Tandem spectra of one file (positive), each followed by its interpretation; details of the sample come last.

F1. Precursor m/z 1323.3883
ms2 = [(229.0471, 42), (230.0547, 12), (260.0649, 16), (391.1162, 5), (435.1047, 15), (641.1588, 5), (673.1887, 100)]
Best ion formula, uncertain: C68H68NaO26+. Some main peaks are unassigned, so the spectrum may be mixed. Elutes at 5.7 min.

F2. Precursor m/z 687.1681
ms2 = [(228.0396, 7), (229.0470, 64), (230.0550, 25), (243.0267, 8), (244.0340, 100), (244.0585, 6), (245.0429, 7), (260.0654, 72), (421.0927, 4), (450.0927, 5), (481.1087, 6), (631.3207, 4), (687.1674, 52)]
C34H32NaO14+; most likely C34H32O14 as [M+Na]+. No structure assigned. (p = 0.79). Elutes at 5.4 min.
Fragment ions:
- 687.1674 precursor
- 481.1087 C32H17O5+
- 421.0927 C23H17O8+
- 260.0654 C12H13NaO5+•
- 245.0429 C11H10NaO5+
- 244.0340 C11H9NaO5+•
- 243.0267 C11H8NaO5+
- 230.0550 C11H11NaO4+•
- 229.0470 C11H10NaO4+

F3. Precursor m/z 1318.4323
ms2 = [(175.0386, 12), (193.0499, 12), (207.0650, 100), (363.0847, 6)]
C68H72NO26+; most likely C34H34O13 as [2M+NH4]+. No structure assigned. Another ion of the same compound would help confirm this. (p = 0.86). Elutes at 5.7 min.
Fragment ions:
- 207.0650 C11H11O4+
- 193.0499 C10H9O4+
- 175.0386 C10H7O3+

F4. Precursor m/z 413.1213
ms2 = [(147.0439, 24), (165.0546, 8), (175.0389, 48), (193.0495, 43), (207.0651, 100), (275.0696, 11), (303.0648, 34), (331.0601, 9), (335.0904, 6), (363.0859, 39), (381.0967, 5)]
Best ion formula, uncertain: C22H21O8+. (p = 0.59). Elutes at 5.6 min.
Fragment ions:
- 381.0967 C21H17O7+
- 363.0859 C21H15O6+
- 331.0601 C20H11O5+
- 207.0651 C11H11O4+
- 193.0495 C10H9O4+
- 175.0389 C10H7O3+
- 165.0546 C9H9O3+
- 147.0439 C9H7O2+

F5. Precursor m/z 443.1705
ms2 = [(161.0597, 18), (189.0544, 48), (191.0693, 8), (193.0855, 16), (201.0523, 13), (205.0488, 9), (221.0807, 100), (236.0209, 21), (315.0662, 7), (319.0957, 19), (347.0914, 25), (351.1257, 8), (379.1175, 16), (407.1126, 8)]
Best ion formula, uncertain: C24H27O8+. (p = 0.66). Elutes at 5.3 min.
Fragment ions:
- 379.1175 C22H19O6+
- 347.0914 C21H15O5+
- 221.0807 C12H13O4+
- 193.0855 C11H13O3+
- 189.0544 C11H9O3+
- 161.0597 C10H9O2+

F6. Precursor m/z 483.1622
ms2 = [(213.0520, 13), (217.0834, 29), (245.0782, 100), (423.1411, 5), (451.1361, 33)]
Best ion formula, uncertain: C24H28NaO9+. (p = 0.62). Elutes at 5.4 min.
Fragment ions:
- 451.1361 C23H24NaO8+
- 423.1411 C22H24NaO7+
- 245.0782 C12H14NaO4+
- 217.0834 C11H14NaO3+
- 213.0520 C11H10NaO3+
Structure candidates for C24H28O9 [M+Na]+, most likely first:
- COC(=O)C=CC1=CC2C(=O)C(OC)(OC)C1C(C(=O)OC)C2c1ccc(OC)c(OC)c1: 36%
- other: 64%

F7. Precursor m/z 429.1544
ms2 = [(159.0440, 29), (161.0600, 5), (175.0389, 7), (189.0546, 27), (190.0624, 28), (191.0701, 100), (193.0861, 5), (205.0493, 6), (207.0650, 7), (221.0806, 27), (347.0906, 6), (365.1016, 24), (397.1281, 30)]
C23H25O8+; most likely C23H24O8 as [M+H]+. No structure assigned. (p = 0.88). Elutes at 5.4 min.
Fragment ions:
- 397.1281 C22H21O7+
- 221.0806 C12H13O4+
- 207.0650 C11H11O4+
- 205.0493 C11H9O4+
- 193.0861 C11H13O3+
- 191.0701 C11H11O3+
- 190.0624 C11H10O3+•
- 189.0546 C11H9O3+
- 175.0389 C10H7O3+
- 161.0600 C10H9O2+
- 159.0440 C10H7O2+
Structure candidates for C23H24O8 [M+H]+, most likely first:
- COC(=O)C=Cc1ccc(OCOc2ccc(C=CC(=O)OC)cc2OC)c(OC)c1: 18%
- COC(=O)C=Cc1cc(OC)c2c(c1)C(C(=O)OC)C(c1ccc(OC)c(OC)c1)O2: 7%
- other: 75%

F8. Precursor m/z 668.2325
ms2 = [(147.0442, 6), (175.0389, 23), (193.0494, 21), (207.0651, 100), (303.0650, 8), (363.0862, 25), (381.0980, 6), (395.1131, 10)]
Best ion formula, uncertain: C34H38NO13+. (p = 0.70). Elutes at 5.3 min.
Fragment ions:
- 395.1131 C22H19O7+
- 381.0980 C21H17O7+
- 363.0862 C21H15O6+
- 303.0650 C19H11O4+
- 207.0651 C11H11O4+
- 193.0494 C10H9O4+
- 175.0389 C10H7O3+
- 147.0442 C9H7O2+

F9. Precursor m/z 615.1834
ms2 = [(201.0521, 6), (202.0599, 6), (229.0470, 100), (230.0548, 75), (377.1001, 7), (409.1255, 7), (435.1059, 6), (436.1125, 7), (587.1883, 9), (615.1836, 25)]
Best ion formula, uncertain: C32H32NaO11+. (p = 0.61). Elutes at 5.6 min.
Fragment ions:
- 615.1836 precursor
- 587.1883 C31H32NaO10+
- 435.1059 C22H20NaO8+
- 409.1255 C21H22NaO7+
- 377.1001 C20H18NaO6+
- 230.0548 C11H11NaO4+•
- 229.0470 C11H10NaO4+
- 201.0521 C10H10NaO3+

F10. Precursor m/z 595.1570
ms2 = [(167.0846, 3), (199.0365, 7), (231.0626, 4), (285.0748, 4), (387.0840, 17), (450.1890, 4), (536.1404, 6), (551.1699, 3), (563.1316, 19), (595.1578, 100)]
Best ion formula, uncertain: C32H28NaO10+. (p = 0.68). Elutes at 5.5 min.
Fragment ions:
- 595.1578 precursor
- 563.1316 C31H24NaO9+
- 551.1699 C31H28NaO8+
- 387.0840 C21H16NaO6+
- 285.0748 C14H14NaO5+
- 231.0626 C11H12NaO4+
- 199.0365 C10H8NaO3+

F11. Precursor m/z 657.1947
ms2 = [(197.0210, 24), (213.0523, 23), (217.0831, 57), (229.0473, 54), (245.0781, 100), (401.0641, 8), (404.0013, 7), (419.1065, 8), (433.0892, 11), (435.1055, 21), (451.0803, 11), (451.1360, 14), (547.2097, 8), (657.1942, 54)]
Best ion formula, uncertain: C34H34NaO12+. Another ion of the same compound would help confirm this. (p = 0.57). Elutes at 5.4 min.
Fragment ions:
- 657.1942 precursor
- 451.1360 C23H24NaO8+
- 451.0803 C25H16NaO7+
- 435.1055 C22H20NaO8+
- 433.0892 C22H18NaO8+
- 401.0641 C21H14NaO7+
- 245.0781 C12H14NaO4+
- 229.0473 C11H10NaO4+
- 217.0831 C11H14NaO3+
- 213.0523 C11H10NaO3+
- 197.0210 C10H6NaO3+

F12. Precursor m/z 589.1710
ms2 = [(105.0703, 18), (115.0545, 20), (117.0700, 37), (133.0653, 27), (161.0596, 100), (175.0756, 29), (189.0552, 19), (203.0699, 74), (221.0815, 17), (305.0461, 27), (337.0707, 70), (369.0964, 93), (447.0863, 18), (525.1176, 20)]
By mass alone: 117.0700 C9H9+, 115.0545 C9H7+, 105.0703 C8H9+. Elutes at 5.6 min.

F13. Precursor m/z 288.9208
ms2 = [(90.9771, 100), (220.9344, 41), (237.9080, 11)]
Reads as inorganic or metal-containing ion. (p = 0.80). Elutes at 5.7 min.

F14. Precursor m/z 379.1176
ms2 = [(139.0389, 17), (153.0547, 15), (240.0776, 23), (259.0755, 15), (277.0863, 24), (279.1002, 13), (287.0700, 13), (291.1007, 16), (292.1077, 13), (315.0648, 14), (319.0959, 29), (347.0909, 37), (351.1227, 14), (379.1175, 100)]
Composition C22H19O6+; not identified further. Elutes at 5.4 min.

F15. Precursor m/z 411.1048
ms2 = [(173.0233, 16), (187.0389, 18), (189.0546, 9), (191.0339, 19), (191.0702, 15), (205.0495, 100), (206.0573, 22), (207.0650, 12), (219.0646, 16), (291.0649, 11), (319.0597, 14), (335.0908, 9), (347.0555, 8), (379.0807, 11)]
Losses from the precursor: CH4O to 379.0807. Elutes at 5.4 min.

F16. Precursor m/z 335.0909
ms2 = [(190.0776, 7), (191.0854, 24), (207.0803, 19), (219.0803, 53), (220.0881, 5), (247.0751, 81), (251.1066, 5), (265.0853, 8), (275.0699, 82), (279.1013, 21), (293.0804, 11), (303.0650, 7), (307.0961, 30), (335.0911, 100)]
Composition C20H15O5+; not identified further. (p = 1.00). Elutes at 5.5 min.
Fragment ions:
- 335.0911 precursor
- 303.0650 C19H11O4+
- 279.1013 C18H15O3+
- 251.1066 C17H15O2+
- 247.0751 C17H11O2+
- 219.0803 C16H11O+
- 207.0803 C15H11O+
- 191.0854 C15H11+

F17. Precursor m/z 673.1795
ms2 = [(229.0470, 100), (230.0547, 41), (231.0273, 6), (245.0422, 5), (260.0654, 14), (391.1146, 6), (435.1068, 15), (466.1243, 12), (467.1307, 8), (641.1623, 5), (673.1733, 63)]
Best ion formula, uncertain: C34H32NaO13+. The selected precursor is its M+2 isotope peak. (p = 0.67). Elutes at 5.6 min.

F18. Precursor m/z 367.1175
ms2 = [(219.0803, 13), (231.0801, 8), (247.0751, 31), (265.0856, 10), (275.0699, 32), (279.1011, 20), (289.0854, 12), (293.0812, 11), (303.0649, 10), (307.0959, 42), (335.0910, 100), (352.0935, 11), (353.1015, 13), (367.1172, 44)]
C21H19O6+; most likely C21H18O6 as [M+H]+. No structure assigned. Elutes at 5.5 min.

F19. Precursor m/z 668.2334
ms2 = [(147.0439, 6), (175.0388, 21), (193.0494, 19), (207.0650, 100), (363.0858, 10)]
Best ion formula, uncertain: C34H38NO13+. (p = 0.70). Elutes at 5.7 min.
Fragment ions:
- 207.0650 C11H11O4+
- 193.0494 C10H9O4+
- 175.0388 C10H7O3+
- 147.0439 C9H7O2+

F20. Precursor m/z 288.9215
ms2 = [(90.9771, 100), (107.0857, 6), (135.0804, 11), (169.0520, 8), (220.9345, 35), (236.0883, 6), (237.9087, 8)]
Reads as inorganic or metal-containing ion. (p = 0.80). Elutes at 5.3 min.

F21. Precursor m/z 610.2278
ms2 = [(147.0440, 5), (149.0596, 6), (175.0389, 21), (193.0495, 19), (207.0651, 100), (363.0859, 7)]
Best ion formula, uncertain: C32H36NO11+. (p = 0.80). Elutes at 5.5 min.
Fragment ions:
- 207.0651 C11H11O4+
- 193.0495 C10H9O4+
- 175.0389 C10H7O3+
- 149.0596 C9H9O2+
- 147.0440 C9H7O2+

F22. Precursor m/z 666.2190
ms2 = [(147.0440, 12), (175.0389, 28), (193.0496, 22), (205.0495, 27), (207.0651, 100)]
Best ion formula, uncertain: C34H36NO13+. Another ion of the same compound would help confirm this. (p = 0.71). Elutes at 5.5 min.
Fragment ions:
- 207.0651 C11H11O4+
- 205.0495 C11H9O4+
- 193.0496 C10H9O4+
- 175.0389 C10H7O3+
- 147.0440 C9H7O2+

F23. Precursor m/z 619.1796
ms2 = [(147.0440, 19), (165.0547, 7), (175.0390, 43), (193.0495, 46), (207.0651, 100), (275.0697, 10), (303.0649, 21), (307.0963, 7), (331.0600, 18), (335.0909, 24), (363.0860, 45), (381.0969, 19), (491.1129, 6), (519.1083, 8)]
Best ion formula, uncertain: C33H31O12+. (p = 0.75). Elutes at 5.6 min.
Fragment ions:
- 519.1083 C31H19O8+
- 491.1129 C30H19O7+
- 381.0969 C21H17O7+
- 363.0860 C21H15O6+
- 331.0600 C20H11O5+
- 307.0963 C19H15O4+
- 303.0649 C19H11O4+
- 207.0651 C11H11O4+
- 193.0495 C10H9O4+
- 175.0390 C10H7O3+
- 165.0547 C9H9O3+
- 147.0440 C9H7O2+

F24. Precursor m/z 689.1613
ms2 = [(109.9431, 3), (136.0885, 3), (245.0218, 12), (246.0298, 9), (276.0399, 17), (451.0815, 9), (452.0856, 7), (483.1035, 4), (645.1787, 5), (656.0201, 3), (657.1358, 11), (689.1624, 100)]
Losses from the precursor: CH4O to 657.1358. Tentative formulas, best first: C30H35NaO15P+ (88% of fragment height). Elutes at 5.6 min.

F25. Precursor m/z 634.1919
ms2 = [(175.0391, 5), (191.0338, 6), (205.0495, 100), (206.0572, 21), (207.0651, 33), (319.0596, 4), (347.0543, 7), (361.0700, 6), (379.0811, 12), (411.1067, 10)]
Best ion formula, uncertain: C33H32NO12+. (p = 0.61). Elutes at 5.5 min.
Fragment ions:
- 379.0811 C21H15O7+
- 207.0651 C11H11O4+
- 206.0572 C11H10O4+•
- 205.0495 C11H9O4+
- 191.0338 C10H7O4+
- 175.0391 C10H7O3+

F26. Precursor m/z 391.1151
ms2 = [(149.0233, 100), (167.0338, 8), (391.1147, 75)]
Best ion formula, uncertain: C21H20NaO6+. This scan alone may not settle the call. (p = 0.78). Elutes at 5.7 min.
Fragment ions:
- 391.1147 precursor
- 167.0338 C8H7O4+
- 149.0233 C8H5O3+

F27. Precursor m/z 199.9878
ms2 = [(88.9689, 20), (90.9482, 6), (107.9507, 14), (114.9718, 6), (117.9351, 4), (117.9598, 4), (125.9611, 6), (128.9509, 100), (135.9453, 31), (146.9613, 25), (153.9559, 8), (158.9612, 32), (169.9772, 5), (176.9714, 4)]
Reads as inorganic or metal-containing ion. (p = 0.80). Elutes at 5.5 min.

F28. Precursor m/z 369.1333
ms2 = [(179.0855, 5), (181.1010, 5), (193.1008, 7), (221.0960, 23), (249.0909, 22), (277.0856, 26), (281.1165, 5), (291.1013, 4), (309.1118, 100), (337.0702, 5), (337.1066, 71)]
C21H21O6+; most likely C21H20O6 as [M+H]+. No structure assigned. (p = 0.76). Elutes at 5.7 min.
Fragment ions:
- 309.1118 C19H17O4+
- 291.1013 C19H15O3+
- 277.0856 C18H13O3+
- 249.0909 C17H13O2+
- 221.0960 C16H13O+
- 193.1008 C15H13+
- 181.1010 C14H13+
- 179.0855 C14H11+

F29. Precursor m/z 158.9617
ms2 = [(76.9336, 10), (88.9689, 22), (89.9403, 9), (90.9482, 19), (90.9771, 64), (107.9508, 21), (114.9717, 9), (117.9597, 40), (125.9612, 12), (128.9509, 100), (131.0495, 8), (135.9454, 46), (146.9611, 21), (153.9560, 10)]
Reads as inorganic or metal-containing ion. (p = 0.80). Elutes at 5.5 min.

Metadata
Species: Stachytarpheta cayennensis
MS platform: Q Exactive
Material: plant
Extract: methanol-water (4:1)
Method: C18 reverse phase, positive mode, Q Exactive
Latitude and longitude as deposited: 21.63 N, 158.04 W
Data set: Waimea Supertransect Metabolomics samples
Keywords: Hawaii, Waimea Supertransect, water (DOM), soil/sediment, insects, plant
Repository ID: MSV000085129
